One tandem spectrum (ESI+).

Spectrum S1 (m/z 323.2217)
188.1000   100
187.0966   75 [C9H15O4+]
111.0441   46 [C6H7O2+]
133.1012   33 [C10H13+]
155.0705   32 [C8H11O3+]
156.0738   32
115.0754   26 [C6H11O2+]
112.0474   25
89.0598   24
147.1169   24 [C11H15+]
-> Ion formula C19H31O4+; adduct and structure open. A better scan would help confirm this. Confidence 0.97. tR 566 s.

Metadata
Source given for the study: environmental samples
Instrument: Q Exactive
Study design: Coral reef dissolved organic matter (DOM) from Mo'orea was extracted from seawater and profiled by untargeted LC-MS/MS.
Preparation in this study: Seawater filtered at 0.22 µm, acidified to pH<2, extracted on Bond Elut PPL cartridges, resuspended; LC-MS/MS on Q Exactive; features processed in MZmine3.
Material: seawater DOM (PPL extract)
Setting: coral reef, Mo'orea
Method: Q Exactive LC-MS/MS, PPL extract
Dataset: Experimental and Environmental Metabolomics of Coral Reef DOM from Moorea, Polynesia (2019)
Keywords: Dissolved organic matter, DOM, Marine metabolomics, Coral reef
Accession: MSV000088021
